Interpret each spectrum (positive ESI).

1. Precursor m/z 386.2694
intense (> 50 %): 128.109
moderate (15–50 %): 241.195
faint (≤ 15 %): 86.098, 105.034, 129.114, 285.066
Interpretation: Ion formula probably C19H36N3O5+. This scan alone may not settle the call. Estimated probability 0.62. Retention 261 s.
Annotated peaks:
m/z 86.098 C5H12N+
m/z 105.034 C7H5O+
m/z 128.109 C7H14NO+

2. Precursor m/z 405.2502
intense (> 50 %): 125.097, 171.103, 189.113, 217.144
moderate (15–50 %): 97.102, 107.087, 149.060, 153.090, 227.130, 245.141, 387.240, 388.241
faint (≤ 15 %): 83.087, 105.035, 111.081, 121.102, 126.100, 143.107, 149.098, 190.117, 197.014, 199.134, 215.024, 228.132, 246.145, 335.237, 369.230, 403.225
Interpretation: Ion formula probably C20H37O8+. Retention 283 s.
Annotated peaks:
m/z 83.087 C6H11+
m/z 97.102 C7H13+
m/z 105.035 C7H5O+
m/z 107.087 C8H11+
m/z 111.081 C7H11O+
m/z 121.102 C9H13+
m/z 125.097 C8H13O+
m/z 143.107 C8H15O2+
m/z 149.060 C9H9O2+
m/z 149.098 C10H13O+
m/z 153.090 C9H13O2+
m/z 171.103 C9H15O3+
m/z 189.113 C9H17O4+
m/z 199.134 C11H19O3+
m/z 217.144 C11H21O4+
m/z 227.130 C12H19O4+
m/z 245.141 C12H21O5+
m/z 369.230 C20H33O6+ loss of 2 H2O
m/z 387.240 C20H35O7+ loss of H2O

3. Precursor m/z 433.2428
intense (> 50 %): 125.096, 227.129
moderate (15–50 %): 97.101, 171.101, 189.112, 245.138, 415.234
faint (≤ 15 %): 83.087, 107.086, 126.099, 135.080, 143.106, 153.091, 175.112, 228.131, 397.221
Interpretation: Likely magnesium adduct ion: MgC18H39N3O5S+. Estimated probability 0.54. Retention 294 s.

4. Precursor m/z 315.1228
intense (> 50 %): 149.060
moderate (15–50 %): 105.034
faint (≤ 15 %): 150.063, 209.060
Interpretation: Tentatively Diethylene glycol dibenzoate, O=C(OCCOCCOC(=O)c1ccccc1)c1ccccc1 (C18H18O5, [M+H]+). Estimated probability 0.52. Retention 294 s.
Annotated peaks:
m/z 105.034 C7H5O+
m/z 149.060 C9H9O2+
m/z 209.060 C14H9O2+
Ranked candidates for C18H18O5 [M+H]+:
Diethylene glycol dibenzoate, O=C(OCCOCCOC(=O)c1ccccc1)c1ccccc1: 52%
O=C(OCCOCCO)c1ccc(C(=O)c2ccccc2)cc1 (in silico): 8%
something else: 40%

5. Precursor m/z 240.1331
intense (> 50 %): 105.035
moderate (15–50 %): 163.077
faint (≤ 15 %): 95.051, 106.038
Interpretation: Ranked ion formulas (unconfirmed): C11H18N3O3+, score 0.27. Retention 275 s.

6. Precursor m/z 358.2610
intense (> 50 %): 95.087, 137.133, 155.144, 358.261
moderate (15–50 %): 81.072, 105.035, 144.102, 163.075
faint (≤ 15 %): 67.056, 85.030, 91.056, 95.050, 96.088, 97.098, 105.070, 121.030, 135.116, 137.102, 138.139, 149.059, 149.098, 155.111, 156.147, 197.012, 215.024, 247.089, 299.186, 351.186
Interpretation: Likely formula C19H35NO5 ([M+H]+, ion C19H36NO5+). Estimated probability 0.76. Retention 284 s.
Annotated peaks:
m/z 67.056 C5H7+
m/z 81.072 C6H9+
m/z 85.030 C4H5O2+
m/z 91.056 C7H7+
m/z 95.050 C6H7O+
m/z 95.087 C7H11+
m/z 105.035 C7H5O+
m/z 105.070 C8H9+
m/z 121.030 C7H5O2+
m/z 135.116 C10H15+
m/z 137.133 C10H17+
m/z 144.102 C7H14NO2+
m/z 149.059 C9H9O2+
m/z 149.098 C10H13O+
m/z 155.144 C10H19O+
m/z 163.075 C10H11O2+
m/z 299.186 C16H27O5+ loss of C3H9N
m/z 358.261 precursor

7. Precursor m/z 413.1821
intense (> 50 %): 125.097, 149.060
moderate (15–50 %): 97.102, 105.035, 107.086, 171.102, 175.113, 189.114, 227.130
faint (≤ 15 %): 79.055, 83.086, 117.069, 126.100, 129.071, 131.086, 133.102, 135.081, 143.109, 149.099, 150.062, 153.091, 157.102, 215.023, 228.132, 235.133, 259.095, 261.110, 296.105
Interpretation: Likely formula C20H28O9 ([M+H]+, ion C20H29O9+). This scan alone may not settle the call. Estimated probability 0.74. Retention 288 s.
Annotated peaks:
m/z 79.055 C6H7+
m/z 83.086 C6H11+
m/z 97.102 C7H13+
m/z 105.035 C7H5O+
m/z 107.086 C8H11+
m/z 117.069 C9H9+
m/z 125.097 C8H13O+
m/z 129.071 C10H9+
m/z 131.086 C10H11+
m/z 133.102 C10H13+
m/z 135.081 C9H11O+
m/z 143.109 C8H15O2+
m/z 149.060 C9H9O2+
m/z 153.091 C9H13O2+
m/z 157.102 C12H13+
m/z 171.102 C9H15O3+
m/z 175.113 C12H15O+
m/z 189.114 C9H17O4+
m/z 227.130 C12H19O4+
m/z 235.133 C14H19O3+
m/z 261.110 C15H17O4+

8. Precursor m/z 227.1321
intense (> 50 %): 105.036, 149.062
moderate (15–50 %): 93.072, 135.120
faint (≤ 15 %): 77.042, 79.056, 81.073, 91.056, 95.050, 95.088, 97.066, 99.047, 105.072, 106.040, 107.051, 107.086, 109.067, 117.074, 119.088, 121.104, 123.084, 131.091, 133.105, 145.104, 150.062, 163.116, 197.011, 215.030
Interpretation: Losses from the precursor: CH2O2 + H2O to 163.116, C6H10O4 to 81.073. Small ions: 93.072 C7H9+, 79.056 C6H7+. Retention 250 s.

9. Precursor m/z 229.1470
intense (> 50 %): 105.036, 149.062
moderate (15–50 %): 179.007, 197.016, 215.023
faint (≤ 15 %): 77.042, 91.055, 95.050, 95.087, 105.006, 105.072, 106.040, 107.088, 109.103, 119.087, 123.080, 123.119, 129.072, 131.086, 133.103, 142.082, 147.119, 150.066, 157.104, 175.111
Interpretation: Small ions: 123.119 C9H15+, 109.103 C8H13+, 95.087 C7H11+. Retention 258 s.

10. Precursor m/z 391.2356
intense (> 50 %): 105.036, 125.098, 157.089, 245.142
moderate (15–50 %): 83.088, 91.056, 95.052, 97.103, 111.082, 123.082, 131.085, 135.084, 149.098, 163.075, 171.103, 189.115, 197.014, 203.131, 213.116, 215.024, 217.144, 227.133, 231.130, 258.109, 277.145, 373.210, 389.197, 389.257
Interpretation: Ion formula probably C19H35O8+. Retention 267 s.
Annotated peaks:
m/z 91.056 C7H7+
m/z 97.103 C7H13+
m/z 105.036 C7H5O+
m/z 111.082 C7H11O+
m/z 123.082 C8H11O+
m/z 125.098 C8H13O+
m/z 131.085 C10H11+
m/z 149.098 C10H13O+
m/z 163.075 C10H11O2+
m/z 171.103 C9H15O3+
m/z 189.115 C9H17O4+
m/z 217.144 C11H21O4+
m/z 245.142 C12H21O5+
m/z 277.145 C16H21O4+

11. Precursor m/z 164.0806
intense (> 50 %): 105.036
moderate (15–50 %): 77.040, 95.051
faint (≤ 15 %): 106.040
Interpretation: Ion formula probably C10H11O2+. The selected precursor is its M+1 isotope peak. Retention 273 s.

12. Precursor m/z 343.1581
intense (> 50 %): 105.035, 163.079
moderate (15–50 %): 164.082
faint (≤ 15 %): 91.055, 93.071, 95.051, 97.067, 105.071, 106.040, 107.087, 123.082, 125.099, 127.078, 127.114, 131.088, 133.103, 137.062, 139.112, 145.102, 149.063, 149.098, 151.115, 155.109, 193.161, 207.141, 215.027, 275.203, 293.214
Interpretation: Ion formula C20H23O5+; adduct and structure open. This scan alone may not settle the call. Estimated probability 0.93. Retention 259 s.
Annotated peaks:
m/z 91.055 C7H7+
m/z 93.071 C7H9+
m/z 95.051 C6H7O+
m/z 97.067 C6H9O+
m/z 105.035 C7H5O+
m/z 105.071 C8H9+
m/z 107.087 C8H11+
m/z 123.082 C8H11O+
m/z 127.114 C8H15O+
m/z 133.103 C10H13+
m/z 139.112 C9H15O+
m/z 145.102 C11H13+
m/z 149.098 C10H13O+
m/z 155.109 C9H15O2+
m/z 207.141 C13H19O2+

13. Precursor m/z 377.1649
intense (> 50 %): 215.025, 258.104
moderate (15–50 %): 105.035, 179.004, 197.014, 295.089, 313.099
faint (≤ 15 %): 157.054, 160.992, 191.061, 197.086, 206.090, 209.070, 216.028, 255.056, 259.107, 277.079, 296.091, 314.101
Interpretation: Ranked ion formulas (unconfirmed): C18H25N4O3S+, score 0.17. Retention 275 s.

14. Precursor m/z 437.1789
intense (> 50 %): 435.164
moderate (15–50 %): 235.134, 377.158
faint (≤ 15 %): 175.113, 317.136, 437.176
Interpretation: Likely formula C20H30O9 ([M+Na]+, ion C20H30NaO9+). Retention 287 s.

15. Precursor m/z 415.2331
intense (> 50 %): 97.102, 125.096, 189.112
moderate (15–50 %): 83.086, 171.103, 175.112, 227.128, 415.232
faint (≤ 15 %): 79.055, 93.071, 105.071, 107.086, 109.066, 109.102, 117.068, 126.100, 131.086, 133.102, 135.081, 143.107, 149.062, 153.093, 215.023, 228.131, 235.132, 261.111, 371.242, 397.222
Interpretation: Ion formula probably C21H35O8+. Estimated probability 0.67. Retention 292 s.
Annotated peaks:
m/z 79.055 C6H7+
m/z 83.086 C6H11+
m/z 93.071 C7H9+
m/z 97.102 C7H13+
m/z 105.071 C8H9+
m/z 107.086 C8H11+
m/z 109.066 C7H9O+
m/z 109.102 C8H13+
m/z 125.096 C8H13O+
m/z 131.086 C10H11+
m/z 133.102 C10H13+
m/z 135.081 C9H11O+
m/z 143.107 C8H15O2+
m/z 149.062 C9H9O2+
m/z 153.093 C9H13O2+
m/z 171.103 C9H15O3+
m/z 175.112 C12H15O+
m/z 189.112 C9H17O4+
m/z 227.128 C12H19O4+
m/z 235.132 C14H19O3+
m/z 371.242 C20H35O6+ loss of CO2
m/z 397.222 C21H33O7+ loss of H2O
m/z 415.232 precursor

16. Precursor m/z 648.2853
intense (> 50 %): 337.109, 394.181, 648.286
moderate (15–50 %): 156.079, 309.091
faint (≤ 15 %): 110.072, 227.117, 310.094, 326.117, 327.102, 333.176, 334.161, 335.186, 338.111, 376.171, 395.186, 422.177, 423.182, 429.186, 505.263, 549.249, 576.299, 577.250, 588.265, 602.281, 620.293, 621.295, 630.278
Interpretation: Losses from the precursor: CO to 620.293, CH2O2 to 602.281. Ranked ion formulas (unconfirmed): C36H42NO10+, score 0.27. Retention 263 s.

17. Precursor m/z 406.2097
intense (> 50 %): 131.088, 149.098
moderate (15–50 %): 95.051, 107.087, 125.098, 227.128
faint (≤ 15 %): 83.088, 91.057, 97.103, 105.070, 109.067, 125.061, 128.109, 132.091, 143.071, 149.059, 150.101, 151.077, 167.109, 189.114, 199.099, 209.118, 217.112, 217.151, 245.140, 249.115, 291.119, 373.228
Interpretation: Ion formula probably C18H32NO9+. This scan alone may not settle the call. Estimated probability 0.72. Retention 265 s.
Annotated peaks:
m/z 95.051 C6H7O+
m/z 97.103 C7H13+
m/z 105.070 C8H9+
m/z 107.087 C8H11+
m/z 109.067 C7H9O+
m/z 125.061 C7H9O2+
m/z 125.098 C8H13O+
m/z 131.088 C10H11+
m/z 143.071 C7H11O3+
m/z 149.059 C9H9O2+
m/z 149.098 C10H13O+
m/z 151.077 C9H11O2+
m/z 167.109 C10H15O2+
m/z 189.114 C9H17O4+
m/z 199.099 C10H15O4+
m/z 209.118 C12H17O3+
m/z 227.128 C12H19O4+
m/z 245.140 C12H21O5+

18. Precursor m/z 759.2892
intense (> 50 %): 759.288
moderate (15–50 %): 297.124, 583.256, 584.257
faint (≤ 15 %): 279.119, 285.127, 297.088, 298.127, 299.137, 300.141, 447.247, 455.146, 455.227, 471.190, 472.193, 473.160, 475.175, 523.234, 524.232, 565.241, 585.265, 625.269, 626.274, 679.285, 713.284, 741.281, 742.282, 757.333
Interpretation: Likely formula C39H42N4O12 ([M+H]+, ion C39H43N4O12+). Estimated probability 0.77. Retention 291 s.
Annotated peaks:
m/z 297.088 C16H13N2O4+
m/z 713.284 C38H41N4O10+ loss of CH2O2
m/z 741.281 C39H41N4O11+ loss of H2O
m/z 759.288 precursor

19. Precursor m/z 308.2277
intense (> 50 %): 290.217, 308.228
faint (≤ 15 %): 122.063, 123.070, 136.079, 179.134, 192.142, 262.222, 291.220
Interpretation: Losses from the precursor: H2O to 290.217, CH2O2 to 262.222. Retention 255 s.

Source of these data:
Species: Homo sapiens
Mass spectrometer: maXis
Study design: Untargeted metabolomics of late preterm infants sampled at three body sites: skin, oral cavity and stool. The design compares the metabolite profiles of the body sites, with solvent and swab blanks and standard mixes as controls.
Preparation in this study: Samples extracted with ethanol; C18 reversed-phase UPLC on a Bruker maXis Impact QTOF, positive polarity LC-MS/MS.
Material: feces
Method: C18 RP-UPLC maXis Impact positive mode
Clinical group: healthy late preterm infant
